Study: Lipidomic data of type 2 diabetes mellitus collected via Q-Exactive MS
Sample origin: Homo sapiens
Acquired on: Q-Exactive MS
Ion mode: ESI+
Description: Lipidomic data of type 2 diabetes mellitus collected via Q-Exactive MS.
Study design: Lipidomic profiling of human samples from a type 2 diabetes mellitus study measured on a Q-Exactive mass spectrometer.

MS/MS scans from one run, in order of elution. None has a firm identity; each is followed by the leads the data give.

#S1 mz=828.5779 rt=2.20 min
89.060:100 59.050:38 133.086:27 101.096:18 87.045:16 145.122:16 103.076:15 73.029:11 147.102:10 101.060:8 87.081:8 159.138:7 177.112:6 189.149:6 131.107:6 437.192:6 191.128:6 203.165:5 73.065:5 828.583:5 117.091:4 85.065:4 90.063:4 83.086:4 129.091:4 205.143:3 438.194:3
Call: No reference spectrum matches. No formula scored well. Small ions: 159.138 C9H19O2+, 133.086 C6H13O3+, 103.076 C5H11O2+, 101.096 C6H13O+, 101.060 C5H9O2+, 89.060 C4H9O2+, 87.081 C5H11O+, 87.045 C4H7O2+, 73.029 C3H5O2+. Commonly read as 133.086 (polyethylene glycol unit), 89.060 (polyethylene glycol unit), though other structures fit.

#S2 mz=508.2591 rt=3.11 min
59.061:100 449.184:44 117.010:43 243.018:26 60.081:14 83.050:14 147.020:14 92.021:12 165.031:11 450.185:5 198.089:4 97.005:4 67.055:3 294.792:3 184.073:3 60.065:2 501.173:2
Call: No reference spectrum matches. No formula scored well. Small ions: 83.050 C5H7O+, 60.081 C3H10N+.

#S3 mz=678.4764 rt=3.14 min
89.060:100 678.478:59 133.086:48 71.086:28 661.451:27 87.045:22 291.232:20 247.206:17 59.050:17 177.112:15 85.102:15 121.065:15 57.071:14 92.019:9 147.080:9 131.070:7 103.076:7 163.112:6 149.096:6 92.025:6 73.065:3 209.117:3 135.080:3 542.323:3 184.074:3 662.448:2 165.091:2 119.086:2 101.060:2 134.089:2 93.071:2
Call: [M+NH4]+ of C35H64O11; a weak lead is CC(C)CCCCCCc1ccc(OCCOCCOCCOCCOCCOCCOCCOCCOCCOCCO)cc1 or something close to it. Class: Phenol ethers. Estimated probability 0.52.
Chance of each structure for C35H64O11 [M+NH4]+: CCCCCCCCCc1ccc(OCCOCCOCCOCCOCCOCCOCCOCCOCCOCCO)cc1, p=29%; CCCCCCC(C)(C)c1ccc(OCCOCCOCCOCCOCCOCCOCCOCCOCCOCCO)cc1, p=14%; CC(C)C(C)CC(C)(C)c1ccc(OCCOCCOCCOCCOCCOCCOCCOCCOCCOCCO)cc1, p=6%; CC(C)CCCCCCc1ccc(OCCOCCOCCOCCOCCOCCOCCOCCOCCOCCO)cc1, p=3%; other, p=48%
Peak formulas, by exact mass: m/z 57.071 C4H9+; m/z 59.050 C3H7O+; m/z 71.086 C5H11+; m/z 85.102 C6H13+; m/z 87.045 C4H7O2+; m/z 89.060 C4H9O2+; m/z 103.076 C5H11O2+; m/z 121.065 C8H9O+; m/z 131.070 C6H11O3+; m/z 133.086 C6H13O3+; m/z 147.080 C10H11O+; m/z 149.096 C10H13O+; m/z 163.112 C11H15O+; m/z 177.112 C8H17O4+; m/z 247.206 C17H27O+; m/z 678.478 precursor

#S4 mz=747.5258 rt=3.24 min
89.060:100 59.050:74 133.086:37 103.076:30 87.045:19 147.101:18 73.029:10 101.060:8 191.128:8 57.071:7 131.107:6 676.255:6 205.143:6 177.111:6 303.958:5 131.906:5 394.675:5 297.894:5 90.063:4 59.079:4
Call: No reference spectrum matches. No formula scored well. Small ions: 133.086 C6H13O3+, 131.107 C7H15O2+, 103.076 C5H11O2+, 101.060 C5H9O2+, 89.060 C4H9O2+, 87.045 C4H7O2+, 73.029 C3H5O2+. Commonly read as 133.086 (polyethylene glycol unit), 89.060 (polyethylene glycol unit), though other structures fit.

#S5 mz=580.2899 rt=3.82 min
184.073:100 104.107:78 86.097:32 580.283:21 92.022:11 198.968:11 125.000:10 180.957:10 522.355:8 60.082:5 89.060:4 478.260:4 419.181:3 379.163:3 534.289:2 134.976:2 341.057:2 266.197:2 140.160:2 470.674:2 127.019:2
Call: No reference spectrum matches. No formula scored well. Small ions: 104.107 C5H14NO+, 86.097 C5H12N+. Commonly read as 104.107 (choline), though other structures fit.

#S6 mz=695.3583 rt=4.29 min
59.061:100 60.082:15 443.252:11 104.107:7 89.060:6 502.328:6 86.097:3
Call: Best ion formula, uncertain: C35H57N2O8P2+. Another ion of the same compound would help confirm this. Estimated probability 0.69.
Peak formulas, by exact mass: m/z 59.061 C2H7N2+; m/z 60.082 C3H10N+; m/z 104.107 C5H14NO+

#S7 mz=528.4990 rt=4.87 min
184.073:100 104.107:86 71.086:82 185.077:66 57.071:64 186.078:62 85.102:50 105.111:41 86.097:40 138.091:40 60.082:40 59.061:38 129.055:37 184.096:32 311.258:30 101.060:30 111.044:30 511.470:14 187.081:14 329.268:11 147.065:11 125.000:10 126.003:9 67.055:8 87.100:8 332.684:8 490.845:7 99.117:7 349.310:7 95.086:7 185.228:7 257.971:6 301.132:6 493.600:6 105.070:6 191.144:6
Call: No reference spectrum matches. No formula scored well. Small ions: 129.055 C6H9O3+, 111.044 C6H7O2+, 105.070 C8H9+, 104.107 C5H14NO+, 101.060 C5H9O2+, 99.117 C7H15+, 95.086 C7H11+, 86.097 C5H12N+, 85.102 C6H13+, 67.055 C5H7+. Commonly read as 104.107 (choline), though other structures fit.

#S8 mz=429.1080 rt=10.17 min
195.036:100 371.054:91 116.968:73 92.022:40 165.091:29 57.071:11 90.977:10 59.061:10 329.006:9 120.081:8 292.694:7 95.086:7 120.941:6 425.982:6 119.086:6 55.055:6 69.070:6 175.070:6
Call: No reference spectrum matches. No formula scored well. Small ions: 119.086 C9H11+, 95.086 C7H11+, 69.070 C5H9+, 57.071 C4H9+.
